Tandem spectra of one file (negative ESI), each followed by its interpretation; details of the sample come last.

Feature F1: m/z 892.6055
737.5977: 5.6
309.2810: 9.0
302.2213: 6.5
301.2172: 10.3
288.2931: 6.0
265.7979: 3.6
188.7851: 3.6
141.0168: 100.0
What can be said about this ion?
Ion formula probably C50H87NO10P-. Much of the strong signal is not assigned to this ion. Elutes at 715 s. Collision energy 30.

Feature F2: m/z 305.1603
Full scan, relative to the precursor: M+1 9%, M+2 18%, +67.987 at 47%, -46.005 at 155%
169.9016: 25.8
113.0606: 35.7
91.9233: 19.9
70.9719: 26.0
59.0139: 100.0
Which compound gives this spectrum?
Ion formula probably C14H25O7-. Elutes at 716 s. Collision energy 30.
Assigned peaks: 59.0139 C2H3O2- | 113.0606 C6H9O2-

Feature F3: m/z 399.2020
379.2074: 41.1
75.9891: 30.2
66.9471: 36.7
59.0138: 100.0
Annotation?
Ion formula probably C20H31O8-. Much of the strong signal is not assigned to this ion. The spectrum may be mixed. Elutes at 714 s. Collision energy 30.

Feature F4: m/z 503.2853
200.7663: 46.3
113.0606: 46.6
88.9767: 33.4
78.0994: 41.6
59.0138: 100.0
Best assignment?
Ion formula probably C25H43O10-. This ion alone may not settle the call. The spectrum may be mixed. Elutes at 714 s. Collision energy 30.
Assigned peaks: 59.0138 C2H3O2- | 113.0606 C6H9O2-

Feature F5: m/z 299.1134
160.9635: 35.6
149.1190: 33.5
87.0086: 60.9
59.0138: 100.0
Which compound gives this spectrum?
Ion formula probably C14H19O7-. The spectrum may be mixed. Elutes at 715 s. Collision energy 30.
Assigned peaks: 59.0138 C2H3O2- | 87.0086 C3H3O3-

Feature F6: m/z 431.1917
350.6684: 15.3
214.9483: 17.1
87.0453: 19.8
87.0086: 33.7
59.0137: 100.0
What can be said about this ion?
Ion formula probably C20H31O10-. The spectrum may be mixed. Elutes at 715 s. Collision energy 30.
Assigned peaks: 59.0137 C2H3O2- | 87.0086 C3H3O3- | 87.0453 C4H7O2-

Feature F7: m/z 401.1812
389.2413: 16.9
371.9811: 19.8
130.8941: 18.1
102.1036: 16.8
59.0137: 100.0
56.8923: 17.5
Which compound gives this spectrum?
Ion formula probably C19H29O9-. The spectrum may be mixed. Elutes at 716 s. Collision energy 30.
Assigned peaks: 59.0137 C2H3O2-

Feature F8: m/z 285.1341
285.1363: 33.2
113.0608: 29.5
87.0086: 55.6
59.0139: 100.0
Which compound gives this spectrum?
Ion C14H21O6-, likely [M-H]- of C14H22O6; structure open. The spectrum may be mixed. Elutes at 715 s. Collision energy 30.
Assigned peaks: 59.0139 C2H3O2- | 87.0086 C3H3O3- | 113.0608 C6H9O2- | 285.1363 C14H21O6- precursor

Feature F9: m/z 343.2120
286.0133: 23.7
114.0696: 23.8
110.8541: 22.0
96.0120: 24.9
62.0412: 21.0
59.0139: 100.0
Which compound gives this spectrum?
The ion is C18H31O6-. This scan alone may not settle the call. The spectrum may be mixed. Elutes at 716 s. Collision energy 30.

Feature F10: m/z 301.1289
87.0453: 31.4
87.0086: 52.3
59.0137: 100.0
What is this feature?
Ion formula probably C14H21O7-. The spectrum may be mixed. Elutes at 715 s. Collision energy 30.
Assigned peaks: 59.0137 C2H3O2- | 87.0086 C3H3O3- | 87.0453 C4H7O2-

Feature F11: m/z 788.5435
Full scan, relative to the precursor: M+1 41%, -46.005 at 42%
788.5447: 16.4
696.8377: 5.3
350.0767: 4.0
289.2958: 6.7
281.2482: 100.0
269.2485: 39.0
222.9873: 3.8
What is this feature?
Ion formula probably C42H79NO10P-. Elutes at 714 s. Collision energy 30.
Assigned peaks: 269.2485 C17H33O2- | 281.2482 C18H33O2- | 788.5447 C42H79NO10P- precursor

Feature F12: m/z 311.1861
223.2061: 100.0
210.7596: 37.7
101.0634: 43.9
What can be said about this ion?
Ion formula probably C17H27O5-. The spectrum may be mixed. Elutes at 715 s. Collision energy 30.
Assigned peaks: 223.2061 C15H27O- (loss of C2O4)

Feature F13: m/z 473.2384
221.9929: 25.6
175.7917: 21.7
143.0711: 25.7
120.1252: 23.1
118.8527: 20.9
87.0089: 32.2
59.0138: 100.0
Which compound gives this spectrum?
Ion formula probably C23H37O10-. This scan alone may not settle the call. The spectrum may be mixed. Elutes at 714 s. Collision energy 30.
Assigned peaks: 59.0138 C2H3O2- | 87.0089 C3H3O3- | 143.0711 C7H11O3-

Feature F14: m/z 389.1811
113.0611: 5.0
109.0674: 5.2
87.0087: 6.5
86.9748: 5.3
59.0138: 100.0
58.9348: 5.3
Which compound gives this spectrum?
Ion formula probably C18H29O9-. The spectrum may be mixed. Elutes at 715 s. Collision energy 30.
Assigned peaks: 59.0138 C2H3O2- | 87.0087 C3H3O3- | 113.0611 C6H9O2-

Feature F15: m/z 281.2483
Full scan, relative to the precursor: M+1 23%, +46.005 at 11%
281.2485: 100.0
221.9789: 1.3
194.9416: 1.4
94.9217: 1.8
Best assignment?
Ion formula probably C18H33O2-. This scan alone may not settle the call. Elutes at 715 s. Collision energy 30.

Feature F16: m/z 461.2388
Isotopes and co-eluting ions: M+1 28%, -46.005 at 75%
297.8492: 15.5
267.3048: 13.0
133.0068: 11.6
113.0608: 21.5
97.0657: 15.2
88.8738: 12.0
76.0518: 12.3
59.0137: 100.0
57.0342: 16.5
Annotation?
Ion formula probably C22H37O10-. Elutes at 715 s. Collision energy 30.
Assigned peaks: 57.0342 C3H5O- | 59.0137 C2H3O2- | 97.0657 C6H9O- | 113.0608 C6H9O2-

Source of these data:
Species: Caenorhabditis elegans
Instrument: Thermo Orbitrap ID-X Tribrid
Sample metadata: material: whole worms (day 1 adults); method: negative mode lipidomics, C18; medium: NGM plates with OP50, 51 mM NaCl; time: day 1 adult; genotype: osm-8(dr170) ptr-23(dr180) double mutant; sample source: C.Elegans tissue
Dataset: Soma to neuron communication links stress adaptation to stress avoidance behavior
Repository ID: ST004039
